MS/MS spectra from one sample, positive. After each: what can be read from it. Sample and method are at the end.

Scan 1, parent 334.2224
57.033 ... 28 = C3H5O+
69.070 ... 38 = C5H9+
69.897 ... 25
97.065 ... 100 = C6H9O+
99.043 ... 27 = C5H7O2+
101.060 ... 86 = C5H9O2+
111.080 ... 35 = C7H11O+
113.060 ... 67 = C6H9O2+
123.080 ... 42 = C8H11O+
131.071 ... 41 = C6H11O3+
309.190 ... 23
Call: Ion C16H32NO6+, likely [M+NH4]+ of C16H28O6; structure open. The spectrum may be mixed. RT = 383 s CE 30.

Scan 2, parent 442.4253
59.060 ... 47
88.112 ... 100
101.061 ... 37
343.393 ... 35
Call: The ion is C27H56NO3+. The spectrum may be mixed. RT = 383 s CE 30.

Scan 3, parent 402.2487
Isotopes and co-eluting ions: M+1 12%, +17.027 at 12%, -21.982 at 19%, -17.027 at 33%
83.944 ... 29
88.112 ... 100 = C5H14N+
100.986 ... 26 = C3HO4+
102.128 ... 71 = C6H16N+
Call: Best ion formula, uncertain: C20H36NO7+. Another ion of the same compound would help confirm this. RT = 383 s CE 30.

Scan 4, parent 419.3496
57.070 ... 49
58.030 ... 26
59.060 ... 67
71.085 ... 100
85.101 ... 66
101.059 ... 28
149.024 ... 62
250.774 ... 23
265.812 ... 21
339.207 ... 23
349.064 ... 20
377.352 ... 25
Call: Small ions: 85.101 C6H13+, 71.085 C5H11+, 59.060 C2H7N2+, 57.070 C4H9+. Formula candidates: C23H43N6O+ 0.24. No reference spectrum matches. The spectrum may be mixed. RT = 383 s CE 30.

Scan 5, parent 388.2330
59.060 ... 27
88.112 ... 100 = C5H14N+
123.080 ... 22 = C8H11O+
347.759 ... 16
Call: Best ion formula, uncertain: C19H34NO7+. Another ion of the same compound would help confirm this. The spectrum may be mixed. RT = 383 s CE 30.

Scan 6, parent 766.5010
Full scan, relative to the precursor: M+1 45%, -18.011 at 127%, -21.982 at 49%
184.073 ... 100 = C5H15NO4P+
203.142 ... 14 = C14H19O+
327.291 ... 37 = C23H37N+•
625.484 ... 61
697.530 ... 14
Call: Best ion formula, uncertain: C42H73NO9P+. RT = 384 s CE 30.

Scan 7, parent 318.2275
56.893 ... 39
97.065 ... 84 = C6H9O+
99.044 ... 100 = C5H7O2+
113.060 ... 83 = C6H9O2+
157.085 ... 45 = C8H13O3+
205.093 ... 41
254.163 ... 40
Call: Best ion formula, uncertain: C16H32NO5+. The spectrum may be mixed. RT = 384 s CE 30.

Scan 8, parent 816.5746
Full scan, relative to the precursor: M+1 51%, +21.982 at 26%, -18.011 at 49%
86.096 ... 3
104.106 ... 1
125.000 ... 2
184.073 ... 100 = C5H15NO4P+
185.077 ... 1
782.562 ... 1
Call: Best ion formula, uncertain: C44H83NO10P+. Class: Glycerophospholipids. RT = 384 s CE 30.

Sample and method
Species: Caenorhabditis elegans
Mass spectrometer: Thermo Orbitrap ID-X Tribrid
Study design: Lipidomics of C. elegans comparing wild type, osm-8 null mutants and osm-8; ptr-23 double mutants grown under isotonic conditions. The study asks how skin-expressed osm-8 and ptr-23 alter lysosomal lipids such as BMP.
Time: day 1 adult
Genotype: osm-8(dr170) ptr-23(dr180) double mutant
Method: positive mode lipidomics, C18
Material: whole worms (day 1 adults)
Medium: NGM plates with OP50, 51 mM NaCl
Dataset: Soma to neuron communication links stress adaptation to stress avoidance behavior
